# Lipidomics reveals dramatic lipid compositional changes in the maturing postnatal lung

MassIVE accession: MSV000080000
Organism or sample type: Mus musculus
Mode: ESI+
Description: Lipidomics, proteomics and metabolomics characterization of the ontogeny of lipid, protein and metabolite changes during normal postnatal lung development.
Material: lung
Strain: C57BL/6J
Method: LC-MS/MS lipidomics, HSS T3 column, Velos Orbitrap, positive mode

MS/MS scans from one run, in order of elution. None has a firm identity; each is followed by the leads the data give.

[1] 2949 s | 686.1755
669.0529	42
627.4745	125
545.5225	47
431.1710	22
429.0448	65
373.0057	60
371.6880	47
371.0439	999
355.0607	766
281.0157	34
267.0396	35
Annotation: Reads as siloxane background ion. A better scan would help confirm this.

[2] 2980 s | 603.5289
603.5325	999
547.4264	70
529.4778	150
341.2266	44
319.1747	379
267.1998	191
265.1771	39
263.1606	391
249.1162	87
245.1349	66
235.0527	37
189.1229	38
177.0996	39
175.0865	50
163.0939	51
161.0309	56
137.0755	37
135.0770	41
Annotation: Ion formula C39H71O4+; adduct and structure open. A better scan would help confirm this.

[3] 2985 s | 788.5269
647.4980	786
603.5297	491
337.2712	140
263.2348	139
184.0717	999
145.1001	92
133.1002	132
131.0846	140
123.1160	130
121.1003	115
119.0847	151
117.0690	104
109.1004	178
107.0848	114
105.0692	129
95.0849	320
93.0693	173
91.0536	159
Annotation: Fragments with one fitting formula: 145.1001 C11H13+, 133.1002 C10H13+, 131.0846 C10H11+, 123.1160 C9H15+, 121.1003 C9H13+, 119.0847 C9H11+, 117.0690 C9H9+, 109.1004 C8H13+, 107.0848 C8H11+, 105.0692 C8H9+, 95.0849 C7H11+, 93.0693 C7H9+, 91.0536 C7H7+. No formula scored well. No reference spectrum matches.

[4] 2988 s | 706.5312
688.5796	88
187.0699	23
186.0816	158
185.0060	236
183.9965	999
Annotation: Ion formula C38H77NO8P+; adduct and structure open. A better scan would help confirm this.

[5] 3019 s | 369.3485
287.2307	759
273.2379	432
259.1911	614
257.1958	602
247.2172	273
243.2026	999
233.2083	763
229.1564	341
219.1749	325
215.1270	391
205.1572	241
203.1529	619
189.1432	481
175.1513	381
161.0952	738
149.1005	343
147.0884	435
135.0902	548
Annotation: Ion formula C27H45+; adduct and structure open. A better scan would help confirm this. Some main peaks are unassigned, so the spectrum may be mixed.

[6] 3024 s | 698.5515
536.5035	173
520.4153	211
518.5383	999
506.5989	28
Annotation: Reads as inorganic or metal-containing ion.

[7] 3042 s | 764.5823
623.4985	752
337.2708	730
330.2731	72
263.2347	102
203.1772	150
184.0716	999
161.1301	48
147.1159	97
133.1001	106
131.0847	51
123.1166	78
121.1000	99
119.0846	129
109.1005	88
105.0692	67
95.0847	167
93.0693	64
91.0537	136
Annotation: Fragments with one fitting formula: 147.1159 C11H15+, 133.1001 C10H13+, 131.0847 C10H11+, 121.1000 C9H13+, 119.0846 C9H11+, 109.1005 C8H13+, 105.0692 C8H9+, 95.0847 C7H11+, 93.0693 C7H9+, 91.0537 C7H7+. No formula scored well. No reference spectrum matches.

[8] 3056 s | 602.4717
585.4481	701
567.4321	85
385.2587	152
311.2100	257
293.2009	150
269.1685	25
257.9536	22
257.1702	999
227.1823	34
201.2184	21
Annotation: Ion formula C37H64NO5+; adduct and structure open. A better scan would help confirm this.

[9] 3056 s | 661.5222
600.4684	26
520.5042	591	C34H66NO2+
502.4939	999	C34H64NO+
280.2613	236	C18H34NO+
264.2663	584	C18H34N+
256.2623	20
184.0720	25
135.1156	30
121.1003	34
97.1006	21
Annotation: Probably PE-Cer 34:1;O2, C36H73N2O6P, as [M+H]+.

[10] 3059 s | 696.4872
678.4598	162
361.2217	374	C21H31NO4+•
336.8692	42
336.1855	999
238.2391	30
Annotation: C39H71NO7P+; most likely C39H70NO7P as [M+H]+. No structure assigned. A better scan would help confirm this.

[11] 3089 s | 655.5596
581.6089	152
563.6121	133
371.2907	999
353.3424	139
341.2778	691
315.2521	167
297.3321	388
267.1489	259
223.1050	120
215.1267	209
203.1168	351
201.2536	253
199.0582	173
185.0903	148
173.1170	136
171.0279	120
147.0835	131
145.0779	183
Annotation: Ion formula C43H75O4+; adduct and structure open. A better scan would help confirm this.

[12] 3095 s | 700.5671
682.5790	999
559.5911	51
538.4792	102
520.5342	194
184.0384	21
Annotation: Tentative composition C40H78NO8+. A better scan would help confirm this. Some main peaks are unassigned, so the spectrum may be mixed.

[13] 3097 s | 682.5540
520.5048	27
504.5098	41	C34H66NO+
282.2769	105	C18H36NO+
264.2665	999	C18H34N+
256.2617	22
252.2668	116	C17H34N+
Annotation: A weak lead: HexCer 34:1;O2, C40H77NO8, [M+H-H2O]+.

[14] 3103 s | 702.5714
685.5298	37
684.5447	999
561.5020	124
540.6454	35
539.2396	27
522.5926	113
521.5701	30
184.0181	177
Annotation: Tentative composition C40H81NO6P+. A better scan would help confirm this.

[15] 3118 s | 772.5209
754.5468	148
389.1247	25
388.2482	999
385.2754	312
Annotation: Ion formula C45H75NO7P+; adduct and structure open. A better scan would help confirm this.

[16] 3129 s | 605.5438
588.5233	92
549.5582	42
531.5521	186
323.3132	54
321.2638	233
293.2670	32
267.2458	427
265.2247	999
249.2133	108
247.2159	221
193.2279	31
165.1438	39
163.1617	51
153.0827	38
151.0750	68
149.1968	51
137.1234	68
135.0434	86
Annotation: Tentative composition C39H73O4+.

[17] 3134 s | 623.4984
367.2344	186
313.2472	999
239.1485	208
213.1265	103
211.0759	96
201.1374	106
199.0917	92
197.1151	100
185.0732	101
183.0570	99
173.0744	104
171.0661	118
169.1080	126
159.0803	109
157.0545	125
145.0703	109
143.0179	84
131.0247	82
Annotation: Ion formula C41H67O4+; adduct and structure open. A better scan would help confirm this. Some main peaks are unassigned, so the spectrum may be mixed.

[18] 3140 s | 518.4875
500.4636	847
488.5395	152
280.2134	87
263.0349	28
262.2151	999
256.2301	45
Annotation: Ion formula C34H64NO2+; adduct and structure open. A better scan would help confirm this.

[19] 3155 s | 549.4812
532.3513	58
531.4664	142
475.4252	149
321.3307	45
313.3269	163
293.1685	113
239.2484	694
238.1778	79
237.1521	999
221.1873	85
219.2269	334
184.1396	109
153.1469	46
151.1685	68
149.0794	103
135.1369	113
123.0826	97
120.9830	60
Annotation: Ion formula C35H65O4+; adduct and structure open. A better scan would help confirm this.

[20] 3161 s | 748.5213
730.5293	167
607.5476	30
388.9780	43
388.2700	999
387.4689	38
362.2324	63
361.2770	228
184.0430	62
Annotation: Ion formula C43H75NO7P+; adduct and structure open. Class: Glycerophospholipids. A better scan would help confirm this.

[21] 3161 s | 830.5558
647.4959	283
625.5140	119
515.2495	49	C27H41NaO6P+
339.2855	21
184.0719	336
146.9807	999	C2H5NaO4P+
131.0846	36
124.9990	32
119.0847	30
117.0692	23
109.1005	28
105.0692	30
95.0850	66	C7H11+
93.0693	34
91.0537	38
Annotation: C46H82NNaO8P+; most likely C46H82NO8P as [M+Na]+. No structure assigned.

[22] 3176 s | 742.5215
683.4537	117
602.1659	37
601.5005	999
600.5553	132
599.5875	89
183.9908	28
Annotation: Tentative composition C41H75NO8P+. What was isolated is the M+2 isotope of that ion.

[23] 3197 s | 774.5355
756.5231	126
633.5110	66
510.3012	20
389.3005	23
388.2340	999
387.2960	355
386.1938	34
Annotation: Ion formula C45H77NO7P+; adduct and structure open. A better scan would help confirm this.

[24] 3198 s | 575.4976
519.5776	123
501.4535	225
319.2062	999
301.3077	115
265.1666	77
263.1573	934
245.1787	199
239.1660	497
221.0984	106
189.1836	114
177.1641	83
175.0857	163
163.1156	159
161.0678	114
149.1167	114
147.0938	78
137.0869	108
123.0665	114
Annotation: Ion formula C37H67O4+; adduct and structure open. A better scan would help confirm this. Some main peaks are unassigned, so the spectrum may be mixed.

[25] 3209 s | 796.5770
778.4222	24
764.5396	129
753.4792	52
737.5544	51
655.6052	121
654.7062	23
627.5057	194	C37H72O5P+
626.5438	49
625.5928	25
183.9784	999
Annotation: Tentative composition C45H83NO8P+. A better scan would help confirm this.
